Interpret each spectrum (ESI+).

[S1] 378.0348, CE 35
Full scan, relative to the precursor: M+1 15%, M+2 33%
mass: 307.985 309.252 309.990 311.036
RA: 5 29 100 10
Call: Reads as inorganic or metal-containing ion. This scan alone may not settle the call. RT = 39.2 min

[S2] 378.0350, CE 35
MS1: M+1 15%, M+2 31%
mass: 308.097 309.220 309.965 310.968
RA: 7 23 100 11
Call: Reads as inorganic or metal-containing ion. RT = 39.3 min

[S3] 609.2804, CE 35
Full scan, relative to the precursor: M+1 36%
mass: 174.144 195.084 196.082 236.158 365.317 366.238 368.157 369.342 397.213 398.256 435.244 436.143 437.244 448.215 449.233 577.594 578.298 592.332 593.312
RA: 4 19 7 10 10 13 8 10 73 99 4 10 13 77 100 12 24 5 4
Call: [M+H]+ of C33H40N2O9; best candidate, uncertain: Reserpine, COC(=O)C1C2CC3c4[nH]c5cc(OC)ccc5c4CCN3CC2CC(OC(=O)c2cc(OC)c(OC)c(OC)c2)C1OC. RT = 39.3 min.
Peaks: m/z 196.082 C6H14NO6+ | m/z 435.244 C30H31N2O+ | m/z 436.143 C24H22NO7+

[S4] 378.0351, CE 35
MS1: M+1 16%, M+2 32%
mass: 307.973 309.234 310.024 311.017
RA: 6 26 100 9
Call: Reads as inorganic or metal-containing ion. This scan alone may not settle the call. RT = 39.3 min

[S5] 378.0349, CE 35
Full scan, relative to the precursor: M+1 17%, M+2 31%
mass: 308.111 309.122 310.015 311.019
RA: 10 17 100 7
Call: Reads as inorganic or metal-containing ion. This scan alone may not settle the call. RT = 39.3 min

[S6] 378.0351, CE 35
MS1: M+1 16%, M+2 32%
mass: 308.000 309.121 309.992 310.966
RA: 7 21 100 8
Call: Reads as inorganic or metal-containing ion. This scan alone may not settle the call. RT = 39.3 min

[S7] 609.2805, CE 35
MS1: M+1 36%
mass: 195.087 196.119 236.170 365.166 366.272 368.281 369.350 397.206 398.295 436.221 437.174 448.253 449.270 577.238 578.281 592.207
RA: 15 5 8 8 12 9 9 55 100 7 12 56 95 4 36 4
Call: [M+H]+ of C33H40N2O9; best candidate, uncertain: Reserpine, COC(=O)C1C2CC3c4[nH]c5cc(OC)ccc5c4CCN3CC2CC(OC(=O)c2cc(OC)c(OC)c(OC)c2)C1OC. This scan alone may not settle the call. RT = 39.4 min.
Peaks: m/z 195.087 C7H15O6+ | m/z 196.119 C7H18NO5+ | m/z 437.174 C24H25N2O6+ | m/z 449.270 C29H37O4+
Candidates for C33H40N2O9 [M+H]+, with the chance of each: 0.58 Reserpine, COC(=O)C1C2CC3c4[nH]c5cc(OC)ccc5c4CCN3CC2CC(OC(=O)c2cc(OC)c(OC)c(OC)c2)C1OC | 0.11 Methoserpidine, COC(=O)C1C2CC3c4[nH]c5ccc(OC)cc5c4CCN3CC2CC(OC(=O)c2cc(OC)c(OC)c(OC)c2)C1OC | 0.31 none of these

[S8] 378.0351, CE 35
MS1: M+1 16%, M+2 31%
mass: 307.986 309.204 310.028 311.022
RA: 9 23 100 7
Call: Reads as inorganic or metal-containing ion. This scan alone may not settle the call. RT = 39.4 min

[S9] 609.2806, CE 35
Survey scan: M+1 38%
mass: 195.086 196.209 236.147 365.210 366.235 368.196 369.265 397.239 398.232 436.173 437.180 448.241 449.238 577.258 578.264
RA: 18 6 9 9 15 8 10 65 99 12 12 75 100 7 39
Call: [M+H]+ of C33H40N2O9; best candidate, uncertain: Reserpine, COC(=O)C1C2CC3c4[nH]c5cc(OC)ccc5c4CCN3CC2CC(OC(=O)c2cc(OC)c(OC)c(OC)c2)C1OC. This scan alone may not settle the call. RT = 39.4 min.
Peaks: m/z 195.086 C7H15O6+ | m/z 236.147 C10H22NO5+ | m/z 397.239 C25H33O4+ | m/z 398.232 C24H32NO4+ | m/z 437.180 C22H29O9+ | m/z 577.258 C32H37N2O8+ (loss of CH4O)
Candidates for C33H40N2O9 [M+H]+, with the chance of each: 0.58 Reserpine, COC(=O)C1C2CC3c4[nH]c5cc(OC)ccc5c4CCN3CC2CC(OC(=O)c2cc(OC)c(OC)c(OC)c2)C1OC | 0.11 Methoserpidine, COC(=O)C1C2CC3c4[nH]c5ccc(OC)cc5c4CCN3CC2CC(OC(=O)c2cc(OC)c(OC)c(OC)c2)C1OC | 0.31 none of these

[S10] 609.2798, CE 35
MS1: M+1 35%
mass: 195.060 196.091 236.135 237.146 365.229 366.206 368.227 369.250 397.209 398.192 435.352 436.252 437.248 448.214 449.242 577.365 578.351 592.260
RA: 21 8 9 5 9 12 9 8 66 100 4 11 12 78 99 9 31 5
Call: [M+H]+ of C33H40N2O9; best candidate, uncertain: Reserpine, COC(=O)C1C2CC3c4[nH]c5cc(OC)ccc5c4CCN3CC2CC(OC(=O)c2cc(OC)c(OC)c(OC)c2)C1OC. RT = 39.4 min.
Peaks: m/z 195.060 C5H11N2O6+ | m/z 366.206 C23H28NO3+ | m/z 448.214 C27H30NO5+ | m/z 449.242 C27H33N2O4+ | m/z 592.260 C33H38NO9+ (loss of NH3)
Candidates for C33H40N2O9 [M+H]+, with the chance of each: 0.56 Reserpine, COC(=O)C1C2CC3c4[nH]c5cc(OC)ccc5c4CCN3CC2CC(OC(=O)c2cc(OC)c(OC)c(OC)c2)C1OC | 0.44 none of these

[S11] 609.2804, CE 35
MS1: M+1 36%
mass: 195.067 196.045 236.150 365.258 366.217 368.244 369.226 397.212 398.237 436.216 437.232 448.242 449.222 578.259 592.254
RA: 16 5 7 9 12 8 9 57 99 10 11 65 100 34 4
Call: [M+H]+ of C33H40N2O9; a weak lead is Reserpine, COC(=O)C1C2CC3c4[nH]c5cc(OC)ccc5c4CCN3CC2CC(OC(=O)c2cc(OC)c(OC)c(OC)c2)C1OC or something close to it. RT = 39.5 min.
Peaks: m/z 196.045 C5H10NO7+ | m/z 236.150 C10H22NO5+ | m/z 365.258 C24H33N2O+ | m/z 368.244 C20H34NO5+ | m/z 397.212 C23H29N2O4+ | m/z 436.216 C26H30NO5+ | m/z 449.222 C30H29N2O2+ | m/z 592.254 C33H38NO9+ (loss of NH3)
Candidates for C33H40N2O9 [M+H]+, with the chance of each: 0.32 Reserpine, COC(=O)C1C2CC3c4[nH]c5cc(OC)ccc5c4CCN3CC2CC(OC(=O)c2cc(OC)c(OC)c(OC)c2)C1OC | 0.06 Methoserpidine, COC(=O)C1C2CC3c4[nH]c5ccc(OC)cc5c4CCN3CC2CC(OC(=O)c2cc(OC)c(OC)c(OC)c2)C1OC | 0.62 none of these

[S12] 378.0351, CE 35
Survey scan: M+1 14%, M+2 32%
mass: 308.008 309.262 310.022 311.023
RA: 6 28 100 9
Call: Reads as inorganic or metal-containing ion. This scan alone may not settle the call. RT = 39.5 min

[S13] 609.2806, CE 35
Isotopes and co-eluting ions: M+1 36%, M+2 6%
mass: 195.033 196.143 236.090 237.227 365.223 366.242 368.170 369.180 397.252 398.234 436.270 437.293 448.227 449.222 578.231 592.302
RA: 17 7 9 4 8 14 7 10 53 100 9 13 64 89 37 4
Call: [M+H]+ of C33H40N2O9; best candidate, uncertain: Reserpine, COC(=O)C1C2CC3c4[nH]c5cc(OC)ccc5c4CCN3CC2CC(OC(=O)c2cc(OC)c(OC)c(OC)c2)C1OC. This scan alone may not settle the call. RT = 39.5 min.
Peaks: m/z 236.090 C12H14NO4+ | m/z 366.242 C24H32NO2+ | m/z 368.170 C18H26NO7+ | m/z 369.180 C21H25N2O4+ | m/z 398.234 C24H32NO4+ | m/z 448.227 C31H30NO2+ | m/z 449.222 C30H29N2O2+
Candidates for C33H40N2O9 [M+H]+, with the chance of each: 0.58 Reserpine, COC(=O)C1C2CC3c4[nH]c5cc(OC)ccc5c4CCN3CC2CC(OC(=O)c2cc(OC)c(OC)c(OC)c2)C1OC | 0.11 Methoserpidine, COC(=O)C1C2CC3c4[nH]c5ccc(OC)cc5c4CCN3CC2CC(OC(=O)c2cc(OC)c(OC)c(OC)c2)C1OC | 0.31 none of these

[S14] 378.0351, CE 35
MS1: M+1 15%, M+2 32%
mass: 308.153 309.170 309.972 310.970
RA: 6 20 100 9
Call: Reads as inorganic or metal-containing ion. RT = 39.5 min

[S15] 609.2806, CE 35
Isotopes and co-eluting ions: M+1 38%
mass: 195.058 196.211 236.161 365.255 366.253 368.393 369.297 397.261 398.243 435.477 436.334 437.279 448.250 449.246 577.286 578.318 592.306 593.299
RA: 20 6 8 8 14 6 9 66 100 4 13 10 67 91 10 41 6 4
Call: [M+H]+ of C33H40N2O9; best candidate, uncertain: Reserpine, COC(=O)C1C2CC3c4[nH]c5cc(OC)ccc5c4CCN3CC2CC(OC(=O)c2cc(OC)c(OC)c(OC)c2)C1OC. This scan alone may not settle the call. RT = 39.5 min.
Peaks: m/z 437.279 C27H37N2O3+
Candidates for C33H40N2O9 [M+H]+, with the chance of each: 0.58 Reserpine, COC(=O)C1C2CC3c4[nH]c5cc(OC)ccc5c4CCN3CC2CC(OC(=O)c2cc(OC)c(OC)c(OC)c2)C1OC | 0.11 Methoserpidine, COC(=O)C1C2CC3c4[nH]c5ccc(OC)cc5c4CCN3CC2CC(OC(=O)c2cc(OC)c(OC)c(OC)c2)C1OC | 0.31 none of these

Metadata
Listed for the study as a whole: Jatropha curcas, blank sample
Mass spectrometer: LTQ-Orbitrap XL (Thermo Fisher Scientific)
Sample metadata: organism: Jatropha curcas; dev stage: stage 3; tissue: fruit; isolate: KDRI2022_SE15_JC0003
Dataset: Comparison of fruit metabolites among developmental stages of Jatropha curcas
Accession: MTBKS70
